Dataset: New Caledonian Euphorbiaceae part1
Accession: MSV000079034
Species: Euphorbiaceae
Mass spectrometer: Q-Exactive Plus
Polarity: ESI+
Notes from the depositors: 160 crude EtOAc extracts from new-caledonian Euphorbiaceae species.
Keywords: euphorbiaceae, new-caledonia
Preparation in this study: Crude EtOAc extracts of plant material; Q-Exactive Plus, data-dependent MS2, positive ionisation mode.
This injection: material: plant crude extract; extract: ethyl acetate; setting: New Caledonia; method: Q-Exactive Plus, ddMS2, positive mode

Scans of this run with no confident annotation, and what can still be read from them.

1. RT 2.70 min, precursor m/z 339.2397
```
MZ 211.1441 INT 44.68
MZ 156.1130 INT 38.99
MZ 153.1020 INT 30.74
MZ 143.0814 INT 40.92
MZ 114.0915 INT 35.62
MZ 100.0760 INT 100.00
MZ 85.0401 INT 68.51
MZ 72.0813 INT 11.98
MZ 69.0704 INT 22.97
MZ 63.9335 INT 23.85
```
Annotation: Small ions: 156.1130 C7H14N3O+, 143.0814 C6H11N2O2+, 114.0915 C6H12NO+, 100.0760 C5H10NO+, 85.0401 C3H5N2O+, 72.0813 C4H10N+, 69.0704 C5H9+. Formula: undetermined. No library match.

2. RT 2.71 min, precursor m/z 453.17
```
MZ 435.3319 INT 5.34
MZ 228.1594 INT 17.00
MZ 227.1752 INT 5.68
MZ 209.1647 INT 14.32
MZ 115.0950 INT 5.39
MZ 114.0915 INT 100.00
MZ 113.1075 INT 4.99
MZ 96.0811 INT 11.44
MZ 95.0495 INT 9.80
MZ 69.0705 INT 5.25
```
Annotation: Small ions: 114.0915 C6H12NO+, 96.0811 C6H10N+, 95.0495 C6H7O+, 69.0705 C5H9+. Formula: undetermined. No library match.

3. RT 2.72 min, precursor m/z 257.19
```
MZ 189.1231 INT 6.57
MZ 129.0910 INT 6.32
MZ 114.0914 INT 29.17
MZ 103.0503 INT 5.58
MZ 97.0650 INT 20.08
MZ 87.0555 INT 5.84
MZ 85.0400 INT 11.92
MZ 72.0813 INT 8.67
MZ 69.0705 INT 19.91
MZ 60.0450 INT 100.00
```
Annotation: Small ions: 97.0650 C6H9O+, 69.0705 C5H9+. Formula: undetermined. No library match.

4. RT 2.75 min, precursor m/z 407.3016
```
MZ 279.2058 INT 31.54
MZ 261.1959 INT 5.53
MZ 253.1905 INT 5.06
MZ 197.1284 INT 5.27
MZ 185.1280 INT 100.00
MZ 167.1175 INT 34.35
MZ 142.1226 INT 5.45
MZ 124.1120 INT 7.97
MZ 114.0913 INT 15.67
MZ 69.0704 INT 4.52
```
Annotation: Small ions: 124.1120 C8H14N+. Formula: undetermined. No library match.

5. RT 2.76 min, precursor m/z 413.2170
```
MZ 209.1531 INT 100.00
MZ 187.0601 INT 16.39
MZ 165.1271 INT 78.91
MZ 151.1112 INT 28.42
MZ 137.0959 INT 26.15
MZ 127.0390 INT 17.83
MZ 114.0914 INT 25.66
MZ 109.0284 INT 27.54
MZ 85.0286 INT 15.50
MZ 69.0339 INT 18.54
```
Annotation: Small ions: 114.0914 C6H12NO+, 85.0286 C4H5O2+, 69.0339 C4H5O+. Formula: undetermined. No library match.

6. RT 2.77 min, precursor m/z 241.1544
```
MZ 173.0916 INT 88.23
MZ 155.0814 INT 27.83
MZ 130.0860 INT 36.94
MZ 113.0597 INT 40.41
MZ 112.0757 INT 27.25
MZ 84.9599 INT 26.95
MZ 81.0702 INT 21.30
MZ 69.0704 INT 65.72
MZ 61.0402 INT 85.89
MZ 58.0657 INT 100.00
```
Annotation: Small ions: 173.0916 C7H13N2O3+, 81.0702 C6H9+, 69.0704 C5H9+, 58.0657 C3H8N+. Formula: undetermined. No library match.

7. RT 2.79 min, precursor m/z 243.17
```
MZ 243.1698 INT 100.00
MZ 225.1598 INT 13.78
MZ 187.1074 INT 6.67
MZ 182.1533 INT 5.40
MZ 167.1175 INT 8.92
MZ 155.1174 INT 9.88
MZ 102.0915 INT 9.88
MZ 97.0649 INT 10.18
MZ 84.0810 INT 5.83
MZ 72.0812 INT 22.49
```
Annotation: Small ions: 102.0915 C5H12NO+, 97.0649 C6H9O+, 84.0810 C5H10N+, 72.0812 C4H10N+. Commonly read as 84.0810 (lysine or pipecolate immonium), though other structures fit. Formula: undetermined. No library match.

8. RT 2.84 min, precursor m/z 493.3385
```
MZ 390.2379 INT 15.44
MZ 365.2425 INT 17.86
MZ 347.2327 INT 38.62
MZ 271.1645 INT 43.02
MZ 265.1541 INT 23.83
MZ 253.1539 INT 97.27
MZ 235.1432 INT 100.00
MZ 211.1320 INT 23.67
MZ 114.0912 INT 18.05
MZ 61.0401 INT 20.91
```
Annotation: Formula: undetermined. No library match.

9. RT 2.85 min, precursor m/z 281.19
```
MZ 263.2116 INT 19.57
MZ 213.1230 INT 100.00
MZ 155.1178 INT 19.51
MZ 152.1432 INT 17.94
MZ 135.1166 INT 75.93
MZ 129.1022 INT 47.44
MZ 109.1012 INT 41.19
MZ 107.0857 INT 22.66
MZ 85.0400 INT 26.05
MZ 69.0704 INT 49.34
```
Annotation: Small ions: 109.1012 C8H13+, 107.0857 C8H11+, 69.0704 C5H9+. Formula: undetermined. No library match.

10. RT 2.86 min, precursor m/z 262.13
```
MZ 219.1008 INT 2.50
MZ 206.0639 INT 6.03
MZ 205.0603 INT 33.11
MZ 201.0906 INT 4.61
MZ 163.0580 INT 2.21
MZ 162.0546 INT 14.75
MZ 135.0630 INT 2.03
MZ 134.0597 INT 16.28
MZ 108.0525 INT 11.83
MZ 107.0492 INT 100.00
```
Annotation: Formula: undetermined. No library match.

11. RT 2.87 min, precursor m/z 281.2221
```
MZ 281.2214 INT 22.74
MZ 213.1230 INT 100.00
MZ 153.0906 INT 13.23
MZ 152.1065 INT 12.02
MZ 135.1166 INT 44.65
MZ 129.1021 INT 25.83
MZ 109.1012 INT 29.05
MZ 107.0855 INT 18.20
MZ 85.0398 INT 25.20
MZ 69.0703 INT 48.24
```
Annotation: Small ions: 109.1012 C8H13+, 107.0855 C8H11+, 85.0398 C3H5N2O+, 69.0703 C5H9+. Formula: undetermined. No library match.

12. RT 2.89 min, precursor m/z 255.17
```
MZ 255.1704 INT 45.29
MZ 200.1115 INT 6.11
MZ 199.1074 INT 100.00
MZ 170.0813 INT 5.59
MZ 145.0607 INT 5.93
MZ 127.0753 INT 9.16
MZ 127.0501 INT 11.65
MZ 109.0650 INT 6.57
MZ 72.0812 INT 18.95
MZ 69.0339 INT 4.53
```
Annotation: Small ions: 145.0607 C5H9N2O3+, 127.0501 C5H7N2O2+, 109.0650 C7H9O+, 72.0812 C4H10N+. Formula: undetermined. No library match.

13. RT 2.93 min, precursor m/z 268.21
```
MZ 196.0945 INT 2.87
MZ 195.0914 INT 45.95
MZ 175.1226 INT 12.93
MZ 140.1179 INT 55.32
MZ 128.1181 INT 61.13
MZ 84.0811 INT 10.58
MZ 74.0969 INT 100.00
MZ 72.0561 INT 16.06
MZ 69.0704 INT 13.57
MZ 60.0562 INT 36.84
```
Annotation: Small ions: 128.1181 C6H14N3+, 84.0811 C5H10N+, 74.0969 C4H12N+, 69.0704 C5H9+. Formula: undetermined. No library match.

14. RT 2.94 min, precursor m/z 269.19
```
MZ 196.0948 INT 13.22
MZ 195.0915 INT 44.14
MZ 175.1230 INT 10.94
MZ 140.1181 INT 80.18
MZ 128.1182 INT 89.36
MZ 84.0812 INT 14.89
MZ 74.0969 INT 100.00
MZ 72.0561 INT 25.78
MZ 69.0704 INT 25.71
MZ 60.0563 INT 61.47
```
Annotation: Small ions: 74.0969 C4H12N+, 69.0704 C5H9+. Formula: undetermined. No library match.

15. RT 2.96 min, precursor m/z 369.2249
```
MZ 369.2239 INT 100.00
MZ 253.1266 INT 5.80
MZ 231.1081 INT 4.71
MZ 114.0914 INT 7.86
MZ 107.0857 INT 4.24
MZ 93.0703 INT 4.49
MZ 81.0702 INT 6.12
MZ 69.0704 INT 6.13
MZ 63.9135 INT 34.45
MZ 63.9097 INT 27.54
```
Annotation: Small ions: 107.0857 C8H11+, 93.0703 C7H9+, 81.0702 C6H9+, 69.0704 C5H9+. Formula: undetermined. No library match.

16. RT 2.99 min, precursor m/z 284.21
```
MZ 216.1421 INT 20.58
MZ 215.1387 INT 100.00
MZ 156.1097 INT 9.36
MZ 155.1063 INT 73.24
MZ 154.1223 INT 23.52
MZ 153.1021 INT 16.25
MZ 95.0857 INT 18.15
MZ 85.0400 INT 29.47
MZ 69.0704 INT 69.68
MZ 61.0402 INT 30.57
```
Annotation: Small ions: 95.0857 C7H11+, 85.0400 C3H5N2O+, 69.0704 C5H9+. Formula: undetermined. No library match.

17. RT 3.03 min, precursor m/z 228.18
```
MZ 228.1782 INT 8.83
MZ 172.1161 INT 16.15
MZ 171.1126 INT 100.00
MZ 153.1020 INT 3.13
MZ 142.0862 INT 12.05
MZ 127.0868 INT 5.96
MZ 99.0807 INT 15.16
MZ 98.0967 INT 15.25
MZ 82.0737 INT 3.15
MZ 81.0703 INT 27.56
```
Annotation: Ion C12H23N2O2+, likely [M+H]+ of C12H22N2O2; structure open. The selected precursor is its M+1 isotope peak.

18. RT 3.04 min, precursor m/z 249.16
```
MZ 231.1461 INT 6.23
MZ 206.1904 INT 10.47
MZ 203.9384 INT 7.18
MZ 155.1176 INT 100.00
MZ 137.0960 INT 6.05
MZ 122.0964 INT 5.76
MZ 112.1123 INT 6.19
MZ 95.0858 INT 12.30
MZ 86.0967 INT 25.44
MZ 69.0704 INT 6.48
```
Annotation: Small ions: 122.0964 C8H12N+, 112.1123 C7H14N+, 95.0858 C7H11+, 86.0967 C5H12N+, 69.0704 C5H9+. Commonly read as 86.0967 (leucine or isoleucine immonium), though other structures fit. Formula: undetermined. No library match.

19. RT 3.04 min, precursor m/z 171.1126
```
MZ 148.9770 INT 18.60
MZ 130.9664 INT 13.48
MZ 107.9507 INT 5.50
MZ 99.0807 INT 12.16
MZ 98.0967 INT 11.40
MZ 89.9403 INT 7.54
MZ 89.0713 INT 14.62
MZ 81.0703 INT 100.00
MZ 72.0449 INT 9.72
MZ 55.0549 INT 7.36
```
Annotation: Small ions: 99.0807 C6H11O+, 98.0967 C6H12N+, 89.0713 C3H9N2O+, 81.0703 C6H9+, 72.0449 C3H6NO+, 55.0549 C4H7+. Formula: undetermined. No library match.

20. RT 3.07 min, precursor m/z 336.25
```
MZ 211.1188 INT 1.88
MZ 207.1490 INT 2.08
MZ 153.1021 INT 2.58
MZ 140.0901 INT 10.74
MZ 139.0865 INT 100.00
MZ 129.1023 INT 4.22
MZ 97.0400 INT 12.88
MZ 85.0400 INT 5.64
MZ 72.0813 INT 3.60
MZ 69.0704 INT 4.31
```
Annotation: Small ions: 97.0400 C4H5N2O+, 85.0400 C3H5N2O+. Formula: undetermined. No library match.

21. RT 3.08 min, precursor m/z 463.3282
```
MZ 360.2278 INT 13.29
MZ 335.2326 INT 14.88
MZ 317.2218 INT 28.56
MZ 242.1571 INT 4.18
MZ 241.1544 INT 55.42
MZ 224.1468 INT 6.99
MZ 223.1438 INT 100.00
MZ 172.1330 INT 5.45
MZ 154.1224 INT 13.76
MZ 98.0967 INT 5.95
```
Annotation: Small ions: 98.0967 C6H12N+. Formula: undetermined. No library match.

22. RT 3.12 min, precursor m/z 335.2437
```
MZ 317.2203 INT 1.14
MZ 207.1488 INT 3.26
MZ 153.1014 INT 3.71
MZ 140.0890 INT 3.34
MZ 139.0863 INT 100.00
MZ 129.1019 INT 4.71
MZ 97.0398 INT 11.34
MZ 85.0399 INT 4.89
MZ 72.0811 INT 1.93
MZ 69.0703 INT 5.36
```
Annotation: Small ions: 97.0398 C4H5N2O+, 69.0703 C5H9+. Formula: undetermined. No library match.

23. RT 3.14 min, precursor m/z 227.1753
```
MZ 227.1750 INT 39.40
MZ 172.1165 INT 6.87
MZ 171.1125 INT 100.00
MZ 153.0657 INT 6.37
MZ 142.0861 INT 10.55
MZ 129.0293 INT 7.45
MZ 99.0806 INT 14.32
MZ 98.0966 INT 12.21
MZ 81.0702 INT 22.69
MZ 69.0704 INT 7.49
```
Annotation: Small ions: 99.0806 C6H11O+, 98.0966 C6H12N+, 81.0702 C6H9+, 69.0704 C5H9+. Formula: undetermined. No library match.

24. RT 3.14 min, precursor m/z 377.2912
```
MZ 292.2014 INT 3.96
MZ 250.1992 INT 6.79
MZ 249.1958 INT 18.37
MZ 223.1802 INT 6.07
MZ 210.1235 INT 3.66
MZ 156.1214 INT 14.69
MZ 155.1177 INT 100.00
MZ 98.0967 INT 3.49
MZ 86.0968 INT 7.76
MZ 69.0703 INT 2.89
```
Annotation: Small ions: 86.0968 C5H12N+. Formula: undetermined. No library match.

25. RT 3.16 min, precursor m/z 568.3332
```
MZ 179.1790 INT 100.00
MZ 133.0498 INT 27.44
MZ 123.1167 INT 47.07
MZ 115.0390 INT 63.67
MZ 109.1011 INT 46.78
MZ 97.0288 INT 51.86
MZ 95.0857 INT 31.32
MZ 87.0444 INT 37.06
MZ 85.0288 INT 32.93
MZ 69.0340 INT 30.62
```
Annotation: Small ions: 123.1167 C9H15+, 115.0390 C5H7O3+, 109.1011 C8H13+, 97.0288 C5H5O2+, 95.0857 C7H11+, 87.0444 C4H7O2+, 85.0288 C4H5O2+, 69.0340 C4H5O+. Formula: undetermined. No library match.

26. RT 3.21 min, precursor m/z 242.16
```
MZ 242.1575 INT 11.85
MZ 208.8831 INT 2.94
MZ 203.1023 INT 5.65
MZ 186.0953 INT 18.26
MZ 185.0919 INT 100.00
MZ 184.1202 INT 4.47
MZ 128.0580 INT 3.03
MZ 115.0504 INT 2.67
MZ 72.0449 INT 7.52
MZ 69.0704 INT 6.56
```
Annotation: Formula: undetermined. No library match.

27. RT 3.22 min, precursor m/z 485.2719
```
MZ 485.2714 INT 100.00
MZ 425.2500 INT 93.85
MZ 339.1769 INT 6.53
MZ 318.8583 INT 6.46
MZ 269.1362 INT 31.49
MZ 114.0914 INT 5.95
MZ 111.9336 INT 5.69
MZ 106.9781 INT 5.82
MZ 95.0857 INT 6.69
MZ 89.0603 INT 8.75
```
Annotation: Small ions: 114.0914 C6H12NO+, 95.0857 C7H11+, 89.0603 C4H9O2+. Formula: undetermined. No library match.

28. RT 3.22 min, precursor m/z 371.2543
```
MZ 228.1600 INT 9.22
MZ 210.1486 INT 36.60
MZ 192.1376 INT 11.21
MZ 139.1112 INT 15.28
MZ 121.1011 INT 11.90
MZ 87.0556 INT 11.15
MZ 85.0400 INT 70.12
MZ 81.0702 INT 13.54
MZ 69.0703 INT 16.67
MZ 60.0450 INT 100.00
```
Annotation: Small ions: 87.0556 C3H7N2O+, 85.0400 C3H5N2O+, 81.0702 C6H9+, 69.0703 C5H9+, 60.0450 C2H6NO+. Formula: undetermined. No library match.

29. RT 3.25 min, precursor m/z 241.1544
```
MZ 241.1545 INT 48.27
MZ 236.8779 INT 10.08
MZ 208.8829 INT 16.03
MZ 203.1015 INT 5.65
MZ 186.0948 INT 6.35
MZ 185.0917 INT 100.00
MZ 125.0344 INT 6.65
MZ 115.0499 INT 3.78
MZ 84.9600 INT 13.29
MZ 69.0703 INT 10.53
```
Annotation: Small ions: 125.0344 C5H5N2O2+, 69.0703 C5H9+. Formula: undetermined. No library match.

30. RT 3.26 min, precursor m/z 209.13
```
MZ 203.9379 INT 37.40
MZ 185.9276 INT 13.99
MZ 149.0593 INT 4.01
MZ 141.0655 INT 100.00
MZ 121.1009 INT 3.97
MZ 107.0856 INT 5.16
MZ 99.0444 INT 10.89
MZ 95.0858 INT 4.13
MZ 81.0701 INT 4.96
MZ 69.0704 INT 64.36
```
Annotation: Small ions: 141.0655 C6H9N2O2+, 107.0856 C8H11+, 99.0444 C5H7O2+, 69.0704 C5H9+. Formula: undetermined. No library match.

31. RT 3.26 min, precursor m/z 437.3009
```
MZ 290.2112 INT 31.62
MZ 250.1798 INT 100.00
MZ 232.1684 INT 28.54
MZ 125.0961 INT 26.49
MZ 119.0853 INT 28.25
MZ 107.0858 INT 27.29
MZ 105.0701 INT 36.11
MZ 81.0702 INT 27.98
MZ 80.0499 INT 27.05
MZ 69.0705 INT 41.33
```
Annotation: Small ions: 119.0853 C9H11+, 107.0858 C8H11+, 105.0701 C8H9+, 81.0702 C6H9+, 80.0499 C5H6N+, 69.0705 C5H9+. Formula: undetermined. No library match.

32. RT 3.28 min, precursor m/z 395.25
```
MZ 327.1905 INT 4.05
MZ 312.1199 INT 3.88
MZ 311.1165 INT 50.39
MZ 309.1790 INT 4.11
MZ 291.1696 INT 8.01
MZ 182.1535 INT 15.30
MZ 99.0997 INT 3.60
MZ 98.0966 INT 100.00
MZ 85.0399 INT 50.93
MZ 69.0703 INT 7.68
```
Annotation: Small ions: 98.0966 C6H12N+, 85.0399 C3H5N2O+, 69.0703 C5H9+. Formula: undetermined. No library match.

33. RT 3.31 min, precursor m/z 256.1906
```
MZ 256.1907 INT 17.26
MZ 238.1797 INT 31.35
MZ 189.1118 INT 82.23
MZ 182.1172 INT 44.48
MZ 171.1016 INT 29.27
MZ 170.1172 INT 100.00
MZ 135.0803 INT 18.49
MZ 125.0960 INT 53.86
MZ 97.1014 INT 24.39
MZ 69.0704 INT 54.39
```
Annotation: Small ions: 97.1014 C7H13+, 69.0704 C5H9+. Formula: undetermined. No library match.

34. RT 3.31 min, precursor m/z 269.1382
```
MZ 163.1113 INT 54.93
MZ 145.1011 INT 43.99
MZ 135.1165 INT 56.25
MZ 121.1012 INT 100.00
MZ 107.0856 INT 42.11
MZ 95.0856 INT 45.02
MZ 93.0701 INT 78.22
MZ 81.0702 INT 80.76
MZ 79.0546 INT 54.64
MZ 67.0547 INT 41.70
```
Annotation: Small ions: 145.1011 C11H13+, 107.0856 C8H11+, 95.0856 C7H11+, 93.0701 C7H9+, 81.0702 C6H9+, 79.0546 C6H7+, 67.0547 C5H7+. Formula: undetermined. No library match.
